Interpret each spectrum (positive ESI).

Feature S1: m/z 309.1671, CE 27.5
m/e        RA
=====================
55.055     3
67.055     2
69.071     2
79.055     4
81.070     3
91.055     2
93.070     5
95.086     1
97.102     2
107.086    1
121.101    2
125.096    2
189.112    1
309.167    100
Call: Best ion formula, uncertain: C15H26NaO5+. (p = 0.59).

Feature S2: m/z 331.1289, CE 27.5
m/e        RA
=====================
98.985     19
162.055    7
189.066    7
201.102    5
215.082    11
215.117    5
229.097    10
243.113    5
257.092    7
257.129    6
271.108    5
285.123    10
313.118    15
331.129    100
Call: Best ion formula, uncertain: C17H19N2O5+. (p = 0.58).

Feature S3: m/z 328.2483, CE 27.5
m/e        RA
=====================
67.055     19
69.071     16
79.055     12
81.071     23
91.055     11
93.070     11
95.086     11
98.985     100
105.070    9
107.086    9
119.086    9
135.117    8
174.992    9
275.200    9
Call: Ion C18H34NO4+, likely [M+NH4]+ of C18H30O4; structure open. (p = 0.84).

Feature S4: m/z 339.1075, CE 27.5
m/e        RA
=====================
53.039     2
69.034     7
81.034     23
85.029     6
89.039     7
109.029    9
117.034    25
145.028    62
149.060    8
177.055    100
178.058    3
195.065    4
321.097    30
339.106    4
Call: Tentatively HY-N2723, COc1cc(C=CC(=O)OCC2OC(O)C(O)C(O)C2O)ccc1O or a related isomer (C16H20O9, [M+H-H2O]+). (p = 0.51).
Ranked candidates for C16H20O9 [M+H-H2O]+: HY-N2723, COc1cc(C=CC(=O)OCC2OC(O)C(O)C(O)C2O)ccc1O: 19% | Feruloyl Hexoside, COc1cc(C=CC(=O)OC2OC(CO)C(O)C(O)C2O)ccc1O: 14% | other: 67%

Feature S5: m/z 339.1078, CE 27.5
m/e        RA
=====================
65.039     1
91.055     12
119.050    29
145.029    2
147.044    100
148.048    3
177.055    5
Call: Tentatively O=C(C=Cc1ccc(O)cc1)OC1CC(O)(C(=O)O)CC(O)C1O (C16H18O8, [M+H]+). (p = 0.50).
Ranked candidates for C16H18O8 [M+H]+: O=C(C=Cc1ccc(O)cc1)OC1CC(O)(C(=O)O)CC(O)C1O: 50% | 4-P-Coumaroylquinic acid, O=C(C=Cc1ccc(O)cc1)OC1C(O)CC(O)(C(=O)O)CC1O: 12% | other: 38%

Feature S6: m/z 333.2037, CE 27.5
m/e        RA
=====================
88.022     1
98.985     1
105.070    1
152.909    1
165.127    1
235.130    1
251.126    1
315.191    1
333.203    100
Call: Best ion formula, uncertain: C18H30NaO4+. (p = 0.86).

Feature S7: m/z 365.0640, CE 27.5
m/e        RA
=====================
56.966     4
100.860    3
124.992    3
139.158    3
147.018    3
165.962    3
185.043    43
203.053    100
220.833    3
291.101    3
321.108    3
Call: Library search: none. Formula candidates: C10H20N2NaO7P2+, score 0.15.

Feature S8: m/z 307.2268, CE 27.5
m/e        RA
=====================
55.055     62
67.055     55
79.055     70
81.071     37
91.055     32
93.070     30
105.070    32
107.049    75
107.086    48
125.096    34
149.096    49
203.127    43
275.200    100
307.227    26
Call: Tentatively the lipid FA 18:4;O methyl ester (C19H30O3, [M+H]+). (p = 0.51).

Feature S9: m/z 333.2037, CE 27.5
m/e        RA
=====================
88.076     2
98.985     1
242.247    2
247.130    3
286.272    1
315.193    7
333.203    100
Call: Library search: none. Formula: undetermined. Precursor loses H2O to 315.193. Small ions: 88.076 C4H10NO+.

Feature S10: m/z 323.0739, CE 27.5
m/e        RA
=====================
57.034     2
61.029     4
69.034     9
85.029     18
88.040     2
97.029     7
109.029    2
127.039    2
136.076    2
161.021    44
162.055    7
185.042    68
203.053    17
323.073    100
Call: Tentatively Benzoic acid + 1O, O-Hex, O=C(O)c1ccccc1OC1OC(CO)C(O)C(O)C1O or a related isomer (C13H16O8, [M+Na]+). (p = 0.53).
Ranked candidates for C13H16O8 [M+Na]+: Benzoic acid + 1O, O-Hex, O=C(O)c1ccccc1OC1OC(CO)C(O)C(O)C1O: 13% | glucosyl salicylate, O=C(OC1OC(CO)C(O)C(O)C1O)c1ccccc1O: 6% | other: 81%

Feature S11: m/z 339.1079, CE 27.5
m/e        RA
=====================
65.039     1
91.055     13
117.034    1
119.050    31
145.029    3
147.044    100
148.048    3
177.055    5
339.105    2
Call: Tentatively O=C(C=Cc1ccc(O)cc1)OC1CC(O)(C(=O)O)CC(O)C1O (C16H18O8, [M+H]+). (p = 0.50).
Ranked candidates for C16H18O8 [M+H]+: O=C(C=Cc1ccc(O)cc1)OC1CC(O)(C(=O)O)CC(O)C1O: 50% | 4-P-Coumaroylquinic acid, O=C(C=Cc1ccc(O)cc1)OC1C(O)CC(O)(C(=O)O)CC1O: 12% | other: 38%

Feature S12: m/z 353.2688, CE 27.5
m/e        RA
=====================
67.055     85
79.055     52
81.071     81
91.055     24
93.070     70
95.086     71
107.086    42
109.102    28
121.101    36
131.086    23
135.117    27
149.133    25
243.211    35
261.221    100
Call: Tentatively the lipid MG 18:3 (C21H36O4, [M+H]+). (p = 0.57).

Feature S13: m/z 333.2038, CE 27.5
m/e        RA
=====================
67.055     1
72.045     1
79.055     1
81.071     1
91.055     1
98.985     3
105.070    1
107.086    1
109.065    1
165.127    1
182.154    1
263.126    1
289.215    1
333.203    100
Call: Best ion formula, uncertain: C18H30NaO4+. The call may need more than this one scan. (p = 0.58).

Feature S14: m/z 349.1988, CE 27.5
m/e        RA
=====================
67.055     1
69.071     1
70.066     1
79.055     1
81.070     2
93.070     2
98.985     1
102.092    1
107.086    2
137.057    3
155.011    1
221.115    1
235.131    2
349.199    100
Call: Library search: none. Formula: undetermined. Small ions: 107.086 C8H11+, 93.070 C7H9+, 81.070 C6H9+.

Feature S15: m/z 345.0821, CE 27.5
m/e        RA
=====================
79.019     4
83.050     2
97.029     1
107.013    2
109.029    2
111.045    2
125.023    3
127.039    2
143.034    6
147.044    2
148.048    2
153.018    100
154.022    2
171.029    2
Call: Likely Theogallin, O=C(OC1CC(O)(C(=O)O)CC(O)C1O)c1cc(O)c(O)c(O)c1 (C14H16O10, [M+H]+). Class: Organooxygen compounds. (p = 0.70).
Ranked candidates for C14H16O10 [M+H]+: Theogallin, O=C(OC1CC(O)(C(=O)O)CC(O)C1O)c1cc(O)c(O)c(O)c1: 70% | 4-O-Galloylquinic acid, O=C(OC1C(O)CC(O)(C(=O)O)CC1O)c1cc(O)c(O)c(O)c1: 11% | O=C(OC1(C(=O)O)CC(O)C(O)C(O)C1)c1cc(O)c(O)c(O)c1: 10% | O=C(O)C1(O)CC(O)C(O)C(O)(C(=O)c2cc(O)c(O)c(O)c2)C1: 4% | other: 5%

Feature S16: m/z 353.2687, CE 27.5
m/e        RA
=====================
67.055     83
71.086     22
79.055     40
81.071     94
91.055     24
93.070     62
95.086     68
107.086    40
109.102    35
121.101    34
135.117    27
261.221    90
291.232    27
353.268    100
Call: Tentatively the lipid MG 18:3 (C21H36O4, [M+H]+). (p = 0.57).

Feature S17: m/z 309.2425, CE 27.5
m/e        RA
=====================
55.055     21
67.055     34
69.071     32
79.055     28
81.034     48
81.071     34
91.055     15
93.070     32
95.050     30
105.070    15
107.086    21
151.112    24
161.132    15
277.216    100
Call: Tentatively the lipid FA 18:3;O methyl ester (C19H32O3, [M+H]+). (p = 0.62).

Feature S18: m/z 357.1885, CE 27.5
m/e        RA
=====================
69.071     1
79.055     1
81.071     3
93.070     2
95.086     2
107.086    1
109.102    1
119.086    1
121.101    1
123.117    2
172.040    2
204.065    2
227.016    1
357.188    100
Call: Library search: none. Formula: undetermined. Small ions: 123.117 C9H15+, 95.086 C7H11+, 93.070 C7H9+.

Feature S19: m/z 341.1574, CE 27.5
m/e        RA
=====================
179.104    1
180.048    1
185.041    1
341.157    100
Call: Ion C15H26NaO7+, likely [M+Na]+ of C15H26O7; structure open. (p = 0.72).

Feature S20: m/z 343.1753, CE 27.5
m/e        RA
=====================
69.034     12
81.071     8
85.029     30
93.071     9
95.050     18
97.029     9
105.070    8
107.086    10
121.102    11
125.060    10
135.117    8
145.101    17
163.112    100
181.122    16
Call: Ion C17H27O7+, likely [M+H]+ of C17H26O7; structure open. (p = 0.75).
Ranked candidates for C17H26O7 [M+H]+: Jasmolone glucoside, CCC=CCC1=C(C)C(OC2OC(CO)C(O)C(O)C2O)CC1=O: 13% | other: 87%

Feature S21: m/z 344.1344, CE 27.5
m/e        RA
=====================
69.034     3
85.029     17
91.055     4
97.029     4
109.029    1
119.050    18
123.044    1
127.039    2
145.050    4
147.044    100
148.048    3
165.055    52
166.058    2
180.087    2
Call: Tentatively Coumaroyl Hexoside, O=C(C=Cc1ccc(O)cc1)OC1OC(CO)C(O)C(O)C1O or a related isomer (C15H18O8, [M+NH4]+). Class: Cinnamic acids and derivatives. (p = 0.55).
Ranked candidates for C15H18O8 [M+NH4]+: Coumaroyl Hexoside, O=C(C=Cc1ccc(O)cc1)OC1OC(CO)C(O)C(O)C1O: 55% | O=C(C=Cc1ccccc1O)OC1OC(CO)C(O)C(O)C1O: 5% | O=C(C=Cc1ccc(O)cc1)OCC1OC(O)C(O)C(O)C1O: 4% | O=C(O)C=Cc1ccc(OC2OC(CO)C(O)C(O)C2O)cc1: 4% | other: 32%

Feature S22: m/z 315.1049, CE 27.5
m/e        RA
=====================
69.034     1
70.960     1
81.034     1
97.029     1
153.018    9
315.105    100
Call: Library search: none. Formula candidates: C12H20NaO8+, score 0.54. The first would be C12H20O8 as [M+Na]+. Small ions: 97.029 C5H5O2+, 81.034 C5H5O+, 69.034 C4H5O+.

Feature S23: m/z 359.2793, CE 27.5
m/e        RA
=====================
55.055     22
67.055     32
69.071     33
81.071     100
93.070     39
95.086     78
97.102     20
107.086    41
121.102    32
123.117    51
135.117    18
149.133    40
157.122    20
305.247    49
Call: Ion C20H39O5+, likely [M+H]+ of C20H38O5; structure open. (p = 0.73).

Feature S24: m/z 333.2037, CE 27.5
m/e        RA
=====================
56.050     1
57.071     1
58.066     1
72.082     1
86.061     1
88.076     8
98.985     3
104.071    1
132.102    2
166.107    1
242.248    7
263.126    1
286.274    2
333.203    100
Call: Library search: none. Formula: undetermined. Small ions: 166.107 C6H16NO4+, 132.102 C6H14NO2+, 88.076 C4H10NO+.

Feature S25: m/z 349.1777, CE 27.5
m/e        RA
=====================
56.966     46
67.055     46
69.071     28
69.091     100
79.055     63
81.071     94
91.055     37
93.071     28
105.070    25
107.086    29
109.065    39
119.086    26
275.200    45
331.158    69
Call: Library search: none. Formula: undetermined. Small ions: 119.086 C9H11+, 109.065 C7H9O+, 107.086 C8H11+.

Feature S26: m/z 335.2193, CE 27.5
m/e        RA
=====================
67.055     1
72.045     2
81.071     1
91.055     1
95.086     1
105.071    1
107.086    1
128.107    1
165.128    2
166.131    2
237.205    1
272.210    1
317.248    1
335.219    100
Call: Best ion formula, uncertain: C18H32NaO4+. The call may need more than this one scan.

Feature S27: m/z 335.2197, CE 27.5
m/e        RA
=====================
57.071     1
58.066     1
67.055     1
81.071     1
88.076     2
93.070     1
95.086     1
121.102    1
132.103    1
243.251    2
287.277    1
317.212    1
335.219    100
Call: Best ion formula, uncertain: C18H32NaO4+. The call may need more than this one scan.

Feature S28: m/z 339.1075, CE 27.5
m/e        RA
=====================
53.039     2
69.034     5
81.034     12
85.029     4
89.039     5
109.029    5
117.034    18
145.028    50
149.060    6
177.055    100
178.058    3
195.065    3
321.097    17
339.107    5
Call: Tentatively HY-N2723, COc1cc(C=CC(=O)OCC2OC(O)C(O)C(O)C2O)ccc1O or a related isomer (C16H20O9, [M+H-H2O]+). (p = 0.51).
Ranked candidates for C16H20O9 [M+H-H2O]+: HY-N2723, COc1cc(C=CC(=O)OCC2OC(O)C(O)C(O)C2O)ccc1O: 19% | Feruloyl Hexoside, COc1cc(C=CC(=O)OC2OC(CO)C(O)C(O)C2O)ccc1O: 14% | other: 67%

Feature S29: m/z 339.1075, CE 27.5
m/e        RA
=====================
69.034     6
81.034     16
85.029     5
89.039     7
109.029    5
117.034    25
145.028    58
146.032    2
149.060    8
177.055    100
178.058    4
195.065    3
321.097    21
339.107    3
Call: Tentatively HY-N2723, COc1cc(C=CC(=O)OCC2OC(O)C(O)C(O)C2O)ccc1O or a related isomer (C16H20O9, [M+H-H2O]+). Class: Cinnamic acids and derivatives. (p = 0.51).
Ranked candidates for C16H20O9 [M+H-H2O]+: HY-N2723, COc1cc(C=CC(=O)OCC2OC(O)C(O)C(O)C2O)ccc1O: 19% | Feruloyl Hexoside, COc1cc(C=CC(=O)OC2OC(CO)C(O)C(O)C2O)ccc1O: 14% | other: 67%

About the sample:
Organism listed for the study: Bergenia purpurascens
Instrument: Q Exactive
Title: Reference metabolome of Bergenia purpurascens, several tissues, redundant spectra removed
